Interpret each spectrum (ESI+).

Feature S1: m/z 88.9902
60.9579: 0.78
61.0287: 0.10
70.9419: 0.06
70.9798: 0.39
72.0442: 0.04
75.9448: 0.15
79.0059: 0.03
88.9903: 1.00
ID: Likely inorganic or metal-containing ion. Eluted at 2.5 min.

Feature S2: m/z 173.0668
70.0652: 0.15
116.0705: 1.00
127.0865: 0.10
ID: By mass alone: 116.0705 C5H10NO2+, 70.0652 C4H8N+. Eluted at 2.6 min.

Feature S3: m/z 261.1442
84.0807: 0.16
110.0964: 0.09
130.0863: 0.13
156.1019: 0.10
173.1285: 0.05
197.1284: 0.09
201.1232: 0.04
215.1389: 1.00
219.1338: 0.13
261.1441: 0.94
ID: [M+H]+ of C11H20N2O5; a weak lead is CC(=O)NC(CCCCNC(C)C(=O)O)C(=O)O or something close to it. Likely class: Carboxylic acids and derivatives. Eluted at 2.7 min.
Ranked candidates for C11H20N2O5 [M+H]+: CC(=O)NC(CCCCNC(C)C(=O)O)C(=O)O, p=0.38; other, p=0.62
Peak formulas, by exact mass: 84.0807 C5H10N+; 110.0964 C7H12N+; 130.0863 C6H12NO2+; 156.1019 C8H14NO2+; 173.1285 C8H17N2O2+; 197.1284 C10H17N2O2+; 201.1232 C9H17N2O3+; 215.1389 C10H19N2O3+; 219.1338 C9H19N2O4+; 261.1441 C11H21N2O5+ precursor

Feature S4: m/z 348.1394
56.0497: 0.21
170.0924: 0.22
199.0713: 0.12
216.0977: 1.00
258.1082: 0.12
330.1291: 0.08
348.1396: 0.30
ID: Tentatively 3-(3-amino-3-carboxypropyl)-5,6-dihydrouridine, NC(CCN1C(=O)CCN(C2OC(CO)C(O)C2O)C1=O)C(=O)O (C13H21N3O8, [M+H]+). Eluted at 2.6 min.
Ranked candidates for C13H21N3O8 [M+H]+: 3-(3-amino-3-carboxypropyl)-5,6-dihydrouridine, NC(CCN1C(=O)CCN(C2OC(CO)C(O)C2O)C1=O)C(=O)O, p=0.55; other, p=0.45
Peak formulas, by exact mass: 56.0497 C3H6N+; 170.0924 C7H12N3O2+; 199.0713 C8H11N2O4+; 216.0977 C8H14N3O4+; 258.1082 C10H16N3O5+; 330.1291 C13H20N3O7+; 348.1396 C13H22N3O8+ precursor

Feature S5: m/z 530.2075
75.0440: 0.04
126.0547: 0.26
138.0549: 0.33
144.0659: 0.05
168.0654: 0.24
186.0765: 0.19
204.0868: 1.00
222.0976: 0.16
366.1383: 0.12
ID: [M+H]+ of C20H35NO15; a weak lead is globo-H, CC(=O)NC1C(O)OC(CO)C(O)C1OC1OC(CO)C(O)C(O)C1OC1OC(C)C(O)C(O)C1O or something close to it. Likely class: Organooxygen compounds. Eluted at 2.7 min.
Ranked candidates for C20H35NO15 [M+H]+: Glycan Le-X Trisaccharide, CC(=O)NC1C(O)OC(CO)C(OC2OC(CO)C(O)C(O)C2O)C1OC1OC(C)C(O)C(O)C1O, p=0.10; globo-H, CC(=O)NC1C(O)OC(CO)C(O)C1OC1OC(CO)C(O)C(O)C1OC1OC(C)C(O)C(O)C1O, p=0.07; Lewis X Trisaccharide, CC(=O)NC(C=O)C(OC1OC(C)C(O)C(O)C1O)C(OC1OC(CO)C(O)C(O)C1O)C(O)CO, p=0.05; Glycan Le-A Trisaccharide, CC(=O)NC1C(O)OC(CO)C(OC2OC(C)C(O)C(O)C2O)C1OC1OC(CO)C(O)C(O)C1O, p=0.04; CC(=O)NC(C=O)C(OC1OC(CO)C(O)C(O)C1O)C(OC1OC(C)C(O)C(O)C1O)C(O)CO, p=0.03; other, p=0.71
Peak formulas, by exact mass: 75.0440 C3H7O2+; 126.0547 C6H8NO2+; 138.0549 C7H8NO2+; 144.0659 C6H10NO3+; 168.0654 C8H10NO3+; 186.0765 C8H12NO4+; 204.0868 C8H14NO5+; 222.0976 C8H16NO6+; 366.1383 C14H24NO10+

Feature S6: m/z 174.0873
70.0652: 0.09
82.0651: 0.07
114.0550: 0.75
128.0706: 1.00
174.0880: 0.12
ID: C6H12N3O3+; most likely C6H11N3O3 as [M+H]+. No structure assigned. Eluted at 2.6 min.

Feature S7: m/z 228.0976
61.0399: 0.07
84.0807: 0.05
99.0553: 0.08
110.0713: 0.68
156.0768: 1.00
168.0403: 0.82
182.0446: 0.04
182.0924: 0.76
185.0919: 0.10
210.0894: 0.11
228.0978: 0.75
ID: [M+H]+ of C9H13N3O4; probably 2-(1-carboxyethylamino)-3-(1H-imidazol-5-yl)propanoic acid, CC(NC(Cc1cnc[nH]1)C(=O)O)C(=O)O or a near isomer. Likely class: Carboxylic acids and derivatives. Eluted at 2.6 min.
Peak formulas, by exact mass: 84.0807 C5H10N+; 99.0553 C4H7N2O+; 110.0713 C5H8N3+; 156.0768 C6H10N3O2+; 168.0403 C6H6N3O3+; 182.0446 C8H8NO4+; 182.0924 C8H12N3O2+; 185.0919 C8H13N2O3+; 228.0978 C9H14N3O4+ precursor

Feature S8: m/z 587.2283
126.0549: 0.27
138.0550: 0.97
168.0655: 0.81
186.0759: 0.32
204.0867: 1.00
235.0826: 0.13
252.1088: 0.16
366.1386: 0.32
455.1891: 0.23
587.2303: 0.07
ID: C22H39N2O16+; most likely C22H38N2O16 as [M+H]+. No structure assigned. Likely class: Organooxygen compounds. Eluted at 2.6 min.
Ranked candidates for C22H38N2O16 [M+H]+: beta-Gal-(1->3)-[beta-GlcNAc-(1->6)]-GalNAc, CC(=O)NC1C(OCC2OC(O)C(NC(C)=O)C(OC3OC(CO)C(O)C(O)C3O)C2O)OC(CO)C(O)C1O, p=0.22; other, p=0.78
Peak formulas, by exact mass: 126.0549 C6H8NO2+; 138.0550 C7H8NO2+; 168.0655 C8H10NO3+; 186.0759 C8H12NO4+; 204.0867 C8H14NO5+; 366.1386 C14H24NO10+; 587.2303 C22H39N2O16+ precursor

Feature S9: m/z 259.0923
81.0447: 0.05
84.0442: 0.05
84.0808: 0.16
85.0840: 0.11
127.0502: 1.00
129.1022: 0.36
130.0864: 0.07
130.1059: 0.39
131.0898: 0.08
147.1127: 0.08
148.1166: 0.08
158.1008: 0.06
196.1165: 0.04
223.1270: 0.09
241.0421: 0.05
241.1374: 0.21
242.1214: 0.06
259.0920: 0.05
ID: C10H15N2O6+; most likely C10H14N2O6 as [M+H]+. No structure assigned. Eluted at 2.6 min.
Peak formulas, by exact mass: 81.0447 C4H5N2+; 84.0442 C4H6NO+; 84.0808 C5H10N+; 127.0502 C5H7N2O2+; 129.1022 C6H13N2O+; 130.0864 C6H12NO2+; 259.0920 C10H15N2O6+ precursor

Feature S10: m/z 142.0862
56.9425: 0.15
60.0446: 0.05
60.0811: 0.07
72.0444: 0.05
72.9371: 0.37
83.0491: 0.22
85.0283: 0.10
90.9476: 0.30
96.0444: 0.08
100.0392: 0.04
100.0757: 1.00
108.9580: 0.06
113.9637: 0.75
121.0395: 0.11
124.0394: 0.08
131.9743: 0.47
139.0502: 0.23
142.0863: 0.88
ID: Composition C7H12NO2+; not identified further. Eluted at 2.6 min.

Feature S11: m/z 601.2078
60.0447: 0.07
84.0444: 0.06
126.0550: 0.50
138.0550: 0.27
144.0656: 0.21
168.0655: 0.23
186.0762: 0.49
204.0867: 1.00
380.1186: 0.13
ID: [M+H]+ of C22H36N2O17; a weak lead is beta-GlcpNAc-(1->4)-GlcpA-(1->3)-GlcpNAc, CC(=O)NC1C(OC2C(C(=O)O)OC(OC3C(O)C(CO)OC(O)C3NC(C)=O)C(O)C2O)OC(CO)C(O)C1O or something close to it. Likely class: Organooxygen compounds. Eluted at 2.7 min.
Peak formulas, by exact mass: 60.0447 C2H6NO+; 84.0444 C4H6NO+; 126.0550 C6H8NO2+; 138.0550 C7H8NO2+; 144.0656 C6H10NO3+; 168.0655 C8H10NO3+; 186.0762 C8H12NO4+; 204.0867 C8H14NO5+; 380.1186 C14H22NO11+

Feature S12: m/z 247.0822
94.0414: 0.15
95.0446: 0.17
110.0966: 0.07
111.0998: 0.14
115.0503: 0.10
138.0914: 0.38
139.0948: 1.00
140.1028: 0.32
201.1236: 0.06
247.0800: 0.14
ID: By mass alone: 115.0503 C4H7N2O2+. Eluted at 2.7 min.

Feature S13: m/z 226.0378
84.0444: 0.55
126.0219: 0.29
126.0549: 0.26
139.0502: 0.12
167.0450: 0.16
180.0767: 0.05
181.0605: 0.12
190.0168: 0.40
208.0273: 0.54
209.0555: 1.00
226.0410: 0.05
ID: Composition C6H12NO6S+; not identified further. This scan alone may not settle the call. Eluted at 2.6 min.
Peak formulas, by exact mass: 84.0444 C4H6NO+; 126.0219 C2H8NO3S+; 126.0549 C6H8NO2+; 190.0168 C6H8NO4S+; 208.0273 C6H10NO5S+

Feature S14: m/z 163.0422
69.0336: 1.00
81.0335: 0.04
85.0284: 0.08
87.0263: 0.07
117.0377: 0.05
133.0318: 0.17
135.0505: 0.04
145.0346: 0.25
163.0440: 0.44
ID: Tentative composition C6H11O3S+. Eluted at 2.7 min.
Peak formulas, by exact mass: 69.0336 C4H5O+; 81.0335 C5H5O+; 85.0284 C4H5O2+; 87.0263 C4H7S+; 117.0377 C5H9OS+; 133.0318 C5H9O2S+; 163.0440 C6H11O3S+ precursor

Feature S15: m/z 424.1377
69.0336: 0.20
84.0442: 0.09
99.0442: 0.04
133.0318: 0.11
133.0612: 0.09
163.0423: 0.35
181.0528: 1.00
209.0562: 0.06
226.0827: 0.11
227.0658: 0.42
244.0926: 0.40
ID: Ranked ion formulas (unconfirmed): C15H26N3O9S+ (90% of fragment height). The first would be C15H25N3O9S as [M+H]+. If C15H26N3O9S+: peaks explained: 244.0926 C9H14N3O5+, 227.0658 C9H11N2O5+, 226.0827 C9H12N3O4+, 209.0562 C9H9N2O4+, 181.0528 C6H13O4S+, 163.0423 C6H11O3S+, 133.0612 C4H9N2O3+, 133.0318 C5H9O2S+, 99.0442 C5H7O2+, 84.0442 C4H6NO+, 69.0336 C4H5O+. Eluted at 2.7 min.

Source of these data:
Organism: Homo sapiens
Preparation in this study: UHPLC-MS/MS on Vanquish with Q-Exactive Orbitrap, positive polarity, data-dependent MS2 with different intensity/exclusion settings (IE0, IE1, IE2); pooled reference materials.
Run details: material: meconium; method: LC-MS/MS positive, data-dependent MS2 setting IE1
Data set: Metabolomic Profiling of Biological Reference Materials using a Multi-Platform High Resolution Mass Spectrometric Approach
Tags: Metabolomics, Biofluid
